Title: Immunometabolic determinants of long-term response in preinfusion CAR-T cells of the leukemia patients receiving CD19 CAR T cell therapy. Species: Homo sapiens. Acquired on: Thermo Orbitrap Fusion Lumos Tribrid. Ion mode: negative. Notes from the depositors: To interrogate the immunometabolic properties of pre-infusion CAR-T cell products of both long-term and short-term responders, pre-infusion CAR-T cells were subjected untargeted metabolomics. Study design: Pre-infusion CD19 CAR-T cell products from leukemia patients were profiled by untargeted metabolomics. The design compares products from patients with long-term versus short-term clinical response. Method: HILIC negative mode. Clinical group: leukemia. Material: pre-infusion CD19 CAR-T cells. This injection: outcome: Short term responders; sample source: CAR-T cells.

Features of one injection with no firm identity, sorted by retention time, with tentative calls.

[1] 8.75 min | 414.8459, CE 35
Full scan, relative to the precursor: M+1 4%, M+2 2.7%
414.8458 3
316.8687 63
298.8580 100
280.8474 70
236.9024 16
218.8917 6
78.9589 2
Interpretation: Reads as inorganic or metal-containing ion.

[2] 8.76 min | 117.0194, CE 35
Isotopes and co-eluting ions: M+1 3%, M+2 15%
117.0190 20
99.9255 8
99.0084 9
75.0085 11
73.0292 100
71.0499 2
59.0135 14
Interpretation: [M-H]- of C4H6O4; best candidate, uncertain: Succinic acid, O=C(O)CCC(=O)O.
Possible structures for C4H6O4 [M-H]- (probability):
Succinic acid, O=C(O)CCC(=O)O, p=0.63
none of these, p=0.37
Fragment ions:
59.0135 = C2H3O2- loss of C2H2O2
73.0292 = C3H5O2- loss of CO2
75.0085 = C2H3O3- loss of C2H2O
99.0084 = C4H3O3- loss of H2O
117.0190 = C4H5O4- (precursor)

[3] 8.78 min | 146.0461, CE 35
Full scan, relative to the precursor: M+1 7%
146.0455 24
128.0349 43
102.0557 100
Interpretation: [M-H]- of C5H9NO4; best candidate, uncertain: glutamic acid, NC(CCC(=O)O)C(=O)O. Class: Carboxylic acids and derivatives.
Possible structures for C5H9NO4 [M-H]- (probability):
glutamic acid, NC(CCC(=O)O)C(=O)O, p=0.65
none of these, p=0.35
Fragment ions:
102.0557 = C4H8NO2- loss of CO2
128.0349 = C5H6NO3- loss of H2O
146.0455 = C5H8NO4- (precursor)

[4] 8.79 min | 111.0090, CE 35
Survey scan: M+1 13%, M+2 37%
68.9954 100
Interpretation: The ion is C5H3O3-. A better scan would help confirm this. Much of the strong signal is not assigned to this ion.

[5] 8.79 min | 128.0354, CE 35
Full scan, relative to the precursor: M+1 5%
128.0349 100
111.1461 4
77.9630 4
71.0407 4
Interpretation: The ion is C5H6NO3-.

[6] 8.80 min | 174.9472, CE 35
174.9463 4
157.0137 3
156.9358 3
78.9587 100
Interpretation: Reads as inorganic or metal-containing ion.

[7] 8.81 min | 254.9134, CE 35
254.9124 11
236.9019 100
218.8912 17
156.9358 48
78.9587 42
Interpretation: Reads as inorganic or metal-containing ion.

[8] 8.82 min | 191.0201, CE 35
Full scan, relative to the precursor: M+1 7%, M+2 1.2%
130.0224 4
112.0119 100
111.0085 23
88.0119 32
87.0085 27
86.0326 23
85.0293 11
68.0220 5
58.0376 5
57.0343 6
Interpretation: The ion is C6H7O7-. Much of the strong signal is not assigned to this ion.

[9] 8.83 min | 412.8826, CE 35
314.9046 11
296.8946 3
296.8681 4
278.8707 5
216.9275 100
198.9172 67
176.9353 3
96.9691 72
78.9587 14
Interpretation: Reads as inorganic or metal-containing ion.

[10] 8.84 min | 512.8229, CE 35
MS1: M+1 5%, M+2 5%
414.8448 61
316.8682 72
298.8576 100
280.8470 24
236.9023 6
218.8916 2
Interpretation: Reads as inorganic or metal-containing ion.

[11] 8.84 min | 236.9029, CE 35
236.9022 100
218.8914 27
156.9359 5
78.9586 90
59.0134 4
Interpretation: Reads as inorganic or metal-containing ion.

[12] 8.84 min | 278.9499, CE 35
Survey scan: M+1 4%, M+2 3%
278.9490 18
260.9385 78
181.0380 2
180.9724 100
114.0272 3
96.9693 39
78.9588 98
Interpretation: Reads as inorganic or metal-containing ion.

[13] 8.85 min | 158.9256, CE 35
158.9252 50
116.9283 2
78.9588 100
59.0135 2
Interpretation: Reads as inorganic or metal-containing ion.

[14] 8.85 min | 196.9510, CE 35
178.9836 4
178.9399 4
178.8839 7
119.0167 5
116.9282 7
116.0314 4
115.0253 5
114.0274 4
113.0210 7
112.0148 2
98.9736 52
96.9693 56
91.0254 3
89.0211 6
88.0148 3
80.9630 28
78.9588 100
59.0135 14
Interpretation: Reads as inorganic or metal-containing ion. The spectrum may be mixed.

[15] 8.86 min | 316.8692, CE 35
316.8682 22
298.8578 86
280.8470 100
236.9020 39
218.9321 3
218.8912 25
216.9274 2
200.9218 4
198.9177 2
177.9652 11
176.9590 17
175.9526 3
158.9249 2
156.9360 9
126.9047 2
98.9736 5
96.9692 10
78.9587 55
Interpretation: Reads as inorganic or metal-containing ion.
